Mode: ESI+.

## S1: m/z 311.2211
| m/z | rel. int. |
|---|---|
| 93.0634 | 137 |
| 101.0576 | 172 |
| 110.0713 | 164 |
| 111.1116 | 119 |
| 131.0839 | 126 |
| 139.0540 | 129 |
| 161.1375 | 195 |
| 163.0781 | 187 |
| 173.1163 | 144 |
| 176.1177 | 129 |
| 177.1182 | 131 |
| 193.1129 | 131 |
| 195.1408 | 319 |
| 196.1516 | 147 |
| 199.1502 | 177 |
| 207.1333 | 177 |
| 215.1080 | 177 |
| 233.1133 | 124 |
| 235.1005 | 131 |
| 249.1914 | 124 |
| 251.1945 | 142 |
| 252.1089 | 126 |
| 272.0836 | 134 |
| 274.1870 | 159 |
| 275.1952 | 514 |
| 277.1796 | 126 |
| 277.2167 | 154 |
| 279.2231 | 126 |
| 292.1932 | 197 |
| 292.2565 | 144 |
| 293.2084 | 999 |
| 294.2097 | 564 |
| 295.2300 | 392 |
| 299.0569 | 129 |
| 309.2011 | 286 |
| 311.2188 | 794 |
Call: Best ion formula, uncertain: C18H31O4+. Much of the strong signal is not assigned to this ion. Retention 265 s.

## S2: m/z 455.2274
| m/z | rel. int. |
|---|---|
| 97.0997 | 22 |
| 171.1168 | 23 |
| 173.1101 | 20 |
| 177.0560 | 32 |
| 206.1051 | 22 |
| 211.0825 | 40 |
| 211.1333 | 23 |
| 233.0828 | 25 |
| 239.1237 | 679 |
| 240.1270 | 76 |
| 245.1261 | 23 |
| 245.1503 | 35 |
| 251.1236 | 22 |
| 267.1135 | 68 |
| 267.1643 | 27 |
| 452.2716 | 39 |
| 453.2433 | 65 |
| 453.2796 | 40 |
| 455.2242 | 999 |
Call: Best ion formula, uncertain: C21H36NaO9+. Retention 258 s.
Annotated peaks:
- 211.0825 C7H15O7+
- 239.1237 C11H20NaO4+
- 245.1503 C14H22NaO2+
- 455.2242 C21H36NaO9+ (precursor)

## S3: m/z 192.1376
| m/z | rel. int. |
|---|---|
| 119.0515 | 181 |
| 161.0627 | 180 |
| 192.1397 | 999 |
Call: The ion is C12H18NO+. This scan alone may not settle the call. Retention 256 s.

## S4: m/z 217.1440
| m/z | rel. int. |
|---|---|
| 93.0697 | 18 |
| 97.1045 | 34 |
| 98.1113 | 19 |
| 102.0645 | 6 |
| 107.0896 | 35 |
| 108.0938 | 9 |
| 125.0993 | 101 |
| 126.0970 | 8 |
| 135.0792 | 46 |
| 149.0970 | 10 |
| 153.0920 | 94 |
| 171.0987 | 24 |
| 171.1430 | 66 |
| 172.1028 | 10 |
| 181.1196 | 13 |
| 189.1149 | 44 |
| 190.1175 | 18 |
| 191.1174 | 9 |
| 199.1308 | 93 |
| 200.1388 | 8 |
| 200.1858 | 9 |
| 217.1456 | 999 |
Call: Unassigned. Retention 259 s.

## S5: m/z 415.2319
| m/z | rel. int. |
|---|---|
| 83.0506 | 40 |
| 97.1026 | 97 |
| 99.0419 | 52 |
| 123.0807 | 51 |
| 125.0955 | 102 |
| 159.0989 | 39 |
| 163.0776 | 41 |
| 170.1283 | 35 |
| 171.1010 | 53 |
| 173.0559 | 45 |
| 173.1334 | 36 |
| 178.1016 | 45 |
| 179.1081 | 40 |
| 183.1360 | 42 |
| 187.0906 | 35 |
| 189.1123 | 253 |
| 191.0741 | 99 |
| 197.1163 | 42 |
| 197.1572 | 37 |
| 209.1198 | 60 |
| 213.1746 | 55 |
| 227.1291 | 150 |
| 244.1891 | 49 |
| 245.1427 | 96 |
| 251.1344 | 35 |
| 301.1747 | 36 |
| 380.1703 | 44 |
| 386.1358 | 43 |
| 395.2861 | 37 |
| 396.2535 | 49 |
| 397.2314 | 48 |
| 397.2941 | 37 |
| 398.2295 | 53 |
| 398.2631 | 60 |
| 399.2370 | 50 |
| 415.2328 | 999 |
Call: The ion is C21H35O8+. Another ion of the same compound would help confirm this. Retention 258 s.

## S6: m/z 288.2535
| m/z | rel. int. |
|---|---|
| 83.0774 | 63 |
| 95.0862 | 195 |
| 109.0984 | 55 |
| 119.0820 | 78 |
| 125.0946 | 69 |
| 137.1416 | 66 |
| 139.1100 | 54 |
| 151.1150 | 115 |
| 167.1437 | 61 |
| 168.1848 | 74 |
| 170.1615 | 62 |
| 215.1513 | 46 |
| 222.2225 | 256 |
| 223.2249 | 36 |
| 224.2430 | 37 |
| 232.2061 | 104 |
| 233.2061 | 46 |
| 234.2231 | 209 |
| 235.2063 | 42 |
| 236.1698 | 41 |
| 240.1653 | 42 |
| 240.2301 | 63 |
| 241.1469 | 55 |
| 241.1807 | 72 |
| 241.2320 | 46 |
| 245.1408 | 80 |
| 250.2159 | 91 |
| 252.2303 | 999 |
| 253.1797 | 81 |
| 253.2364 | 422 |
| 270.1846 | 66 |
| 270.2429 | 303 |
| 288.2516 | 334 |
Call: Ion C16H34NO3+, likely [M+H]+ of C16H33NO3; structure open. Retention 258 s.
Annotated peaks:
- 95.0862 C7H11+
- 125.0946 C8H13O+
- 222.2225 C15H28N+ (loss of CH6O3)
- 234.2231 C16H28N+ (loss of 3 H2O)
- 235.2063 C16H27O+ (loss of 2 H2O + NH3)
- 240.2301 C15H30NO+ (loss of CH4O2)
- 252.2303 C16H30NO+ (loss of 2 H2O)
- 270.2429 C16H32NO2+ (loss of H2O)
- 288.2516 C16H34NO3+ (precursor)

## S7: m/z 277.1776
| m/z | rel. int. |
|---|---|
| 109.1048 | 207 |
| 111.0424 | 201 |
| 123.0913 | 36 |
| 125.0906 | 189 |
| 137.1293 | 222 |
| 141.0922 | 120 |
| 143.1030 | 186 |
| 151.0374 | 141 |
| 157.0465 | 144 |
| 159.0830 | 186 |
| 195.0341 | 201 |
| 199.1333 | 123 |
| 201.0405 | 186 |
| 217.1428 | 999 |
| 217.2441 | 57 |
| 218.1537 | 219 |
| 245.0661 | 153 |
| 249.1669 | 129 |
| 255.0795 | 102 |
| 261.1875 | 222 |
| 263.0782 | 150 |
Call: Best ion formula, uncertain: C17H25O3+. This scan alone may not settle the call. Much of the strong signal is not assigned to this ion. Retention 258 s.

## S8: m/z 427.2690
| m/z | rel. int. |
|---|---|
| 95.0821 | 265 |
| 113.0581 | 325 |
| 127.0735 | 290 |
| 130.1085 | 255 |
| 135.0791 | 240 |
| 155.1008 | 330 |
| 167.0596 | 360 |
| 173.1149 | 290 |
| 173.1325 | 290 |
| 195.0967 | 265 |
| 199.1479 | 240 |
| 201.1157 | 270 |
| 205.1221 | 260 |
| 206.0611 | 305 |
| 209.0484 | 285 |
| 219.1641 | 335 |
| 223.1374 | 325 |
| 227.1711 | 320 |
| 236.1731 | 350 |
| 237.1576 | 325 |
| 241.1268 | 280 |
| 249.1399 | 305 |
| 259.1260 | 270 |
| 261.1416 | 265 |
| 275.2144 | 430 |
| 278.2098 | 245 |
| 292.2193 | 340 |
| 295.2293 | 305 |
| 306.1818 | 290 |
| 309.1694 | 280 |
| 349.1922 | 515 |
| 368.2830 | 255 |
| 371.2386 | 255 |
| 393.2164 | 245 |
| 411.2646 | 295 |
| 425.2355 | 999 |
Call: Precursor loses C5H8O4 to 295.2293. By mass alone: 173.1325 C13H17+. Retention 262 s.

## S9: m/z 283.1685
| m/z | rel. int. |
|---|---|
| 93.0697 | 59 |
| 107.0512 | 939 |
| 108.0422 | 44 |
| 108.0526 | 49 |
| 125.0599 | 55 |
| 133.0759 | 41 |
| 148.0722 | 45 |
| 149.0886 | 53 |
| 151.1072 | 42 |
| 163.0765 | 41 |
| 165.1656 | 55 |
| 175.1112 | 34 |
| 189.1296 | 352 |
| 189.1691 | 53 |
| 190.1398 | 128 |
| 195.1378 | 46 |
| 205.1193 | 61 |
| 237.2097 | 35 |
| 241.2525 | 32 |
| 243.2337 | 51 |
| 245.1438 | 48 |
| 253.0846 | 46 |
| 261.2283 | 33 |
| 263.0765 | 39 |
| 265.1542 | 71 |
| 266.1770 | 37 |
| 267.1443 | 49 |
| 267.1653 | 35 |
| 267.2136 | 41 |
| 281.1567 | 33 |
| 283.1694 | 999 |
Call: The ion is C19H23O2+. This scan alone may not settle the call. Much of the strong signal is not assigned to this ion. Retention 260 s.

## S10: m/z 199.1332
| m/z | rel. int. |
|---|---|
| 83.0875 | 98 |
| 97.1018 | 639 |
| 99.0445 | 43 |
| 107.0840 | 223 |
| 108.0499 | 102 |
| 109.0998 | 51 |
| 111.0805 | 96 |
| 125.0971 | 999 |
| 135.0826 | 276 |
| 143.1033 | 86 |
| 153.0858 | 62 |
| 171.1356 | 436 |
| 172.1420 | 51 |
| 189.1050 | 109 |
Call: Ion C11H19O3+, likely [M+H]+ of C11H18O3; structure open. This scan alone may not settle the call. Retention 258 s.
Annotated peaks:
- 97.1018 C7H13+
- 99.0445 C5H7O2+
- 109.0998 C8H13+ (loss of C3H6O3)
- 111.0805 C7H11O+ (loss of C4H8O2)
- 125.0971 C8H13O+ (loss of C3H6O2)

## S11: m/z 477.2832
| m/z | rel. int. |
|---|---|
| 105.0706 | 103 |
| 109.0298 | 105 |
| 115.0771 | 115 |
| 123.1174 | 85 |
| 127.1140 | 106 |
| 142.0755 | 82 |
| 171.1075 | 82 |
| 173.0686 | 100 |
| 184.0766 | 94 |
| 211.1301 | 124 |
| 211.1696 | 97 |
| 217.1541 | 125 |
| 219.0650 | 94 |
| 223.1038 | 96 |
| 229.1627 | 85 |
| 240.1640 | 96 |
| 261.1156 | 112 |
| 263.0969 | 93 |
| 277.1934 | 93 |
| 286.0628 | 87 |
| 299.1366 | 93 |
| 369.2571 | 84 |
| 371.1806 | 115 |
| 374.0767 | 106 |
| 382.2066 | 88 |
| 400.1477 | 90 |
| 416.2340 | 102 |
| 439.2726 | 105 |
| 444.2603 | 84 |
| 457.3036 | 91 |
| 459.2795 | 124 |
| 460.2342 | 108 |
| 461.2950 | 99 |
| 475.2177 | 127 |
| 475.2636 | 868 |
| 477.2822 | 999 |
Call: By mass alone: 123.1174 C9H15+, 105.0706 C8H9+. Retention 261 s.

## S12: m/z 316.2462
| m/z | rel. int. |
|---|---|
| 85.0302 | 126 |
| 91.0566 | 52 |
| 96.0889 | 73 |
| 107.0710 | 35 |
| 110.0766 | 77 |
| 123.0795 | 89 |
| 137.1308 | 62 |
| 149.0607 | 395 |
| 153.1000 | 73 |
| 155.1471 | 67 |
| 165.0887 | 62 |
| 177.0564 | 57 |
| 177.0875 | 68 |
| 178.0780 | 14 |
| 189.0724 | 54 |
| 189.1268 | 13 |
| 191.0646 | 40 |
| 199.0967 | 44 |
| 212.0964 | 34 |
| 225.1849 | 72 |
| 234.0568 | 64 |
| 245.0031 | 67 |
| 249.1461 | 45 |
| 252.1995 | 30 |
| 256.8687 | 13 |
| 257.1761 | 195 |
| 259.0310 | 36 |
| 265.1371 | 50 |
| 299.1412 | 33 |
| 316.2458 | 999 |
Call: Best ion formula, uncertain: C17H34NO4+. This scan alone may not settle the call. Retention 263 s.

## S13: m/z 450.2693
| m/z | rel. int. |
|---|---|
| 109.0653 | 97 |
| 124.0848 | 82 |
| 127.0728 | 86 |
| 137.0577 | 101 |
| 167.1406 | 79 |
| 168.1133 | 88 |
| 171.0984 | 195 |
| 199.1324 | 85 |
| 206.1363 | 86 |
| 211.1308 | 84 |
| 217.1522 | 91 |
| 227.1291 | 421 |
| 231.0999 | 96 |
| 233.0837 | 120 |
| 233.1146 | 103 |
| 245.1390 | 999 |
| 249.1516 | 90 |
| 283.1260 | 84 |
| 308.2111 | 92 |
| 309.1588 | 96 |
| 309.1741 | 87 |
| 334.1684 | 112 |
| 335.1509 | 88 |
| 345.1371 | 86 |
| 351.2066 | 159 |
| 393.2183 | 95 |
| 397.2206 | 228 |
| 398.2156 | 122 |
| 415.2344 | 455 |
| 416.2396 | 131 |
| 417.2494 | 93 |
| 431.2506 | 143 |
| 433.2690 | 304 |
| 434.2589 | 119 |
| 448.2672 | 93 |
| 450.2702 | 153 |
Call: The ion is C21H40NO9+. Likely class: Glycerolipids. This scan alone may not settle the call. Retention 258 s.
Annotated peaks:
- 109.0653 C7H9O+
- 199.1324 C11H19O3+
- 211.1308 C12H19O3+
- 227.1291 C12H19O4+
- 231.0999 C14H15O3+
- 245.1390 C12H21O5+
- 397.2206 C21H33O7+ (loss of 2 H2O + NH3)
- 398.2156 C20H32NO7+ (loss of CH8O2)
- 415.2344 C21H35O8+ (loss of H2O + NH3)
- 450.2702 C21H40NO9+ (precursor)

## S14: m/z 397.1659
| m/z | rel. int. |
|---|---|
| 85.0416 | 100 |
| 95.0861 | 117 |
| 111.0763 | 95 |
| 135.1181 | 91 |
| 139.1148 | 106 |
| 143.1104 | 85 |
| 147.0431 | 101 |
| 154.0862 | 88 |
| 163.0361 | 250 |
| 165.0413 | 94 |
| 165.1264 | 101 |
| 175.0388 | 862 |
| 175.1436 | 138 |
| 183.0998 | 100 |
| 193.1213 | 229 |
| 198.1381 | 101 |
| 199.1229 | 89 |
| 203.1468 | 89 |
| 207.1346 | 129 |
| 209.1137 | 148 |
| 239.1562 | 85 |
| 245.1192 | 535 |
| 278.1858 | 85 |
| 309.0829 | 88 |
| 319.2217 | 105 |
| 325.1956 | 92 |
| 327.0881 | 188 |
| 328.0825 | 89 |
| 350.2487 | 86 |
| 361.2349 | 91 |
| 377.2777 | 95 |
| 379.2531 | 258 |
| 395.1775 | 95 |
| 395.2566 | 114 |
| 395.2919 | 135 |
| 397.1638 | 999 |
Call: Best ion formula, uncertain: C23H25O6+. This scan alone may not settle the call. Retention 255 s.

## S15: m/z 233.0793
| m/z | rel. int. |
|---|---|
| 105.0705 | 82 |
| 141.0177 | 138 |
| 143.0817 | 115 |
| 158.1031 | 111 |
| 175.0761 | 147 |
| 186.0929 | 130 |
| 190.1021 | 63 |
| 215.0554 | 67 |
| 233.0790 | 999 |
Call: Best ion formula, uncertain: C11H14NaO4+. This scan alone may not settle the call. Retention 255 s.
Annotated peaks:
- 105.0705 C8H9+
- 141.0177 C6H5O4+ (loss of C5H9Na)
- 175.0761 C11H11O2+ (loss of H3NaO2)
- 233.0790 C11H14NaO4+ (precursor)

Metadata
Source: Homo sapiens
Mass spectrometer: maXis
Preparation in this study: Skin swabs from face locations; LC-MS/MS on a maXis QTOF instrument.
Time: day 1, 4 hours after first use
Treatment: Colgate facial cleanser
Material: facial skin swab
Title: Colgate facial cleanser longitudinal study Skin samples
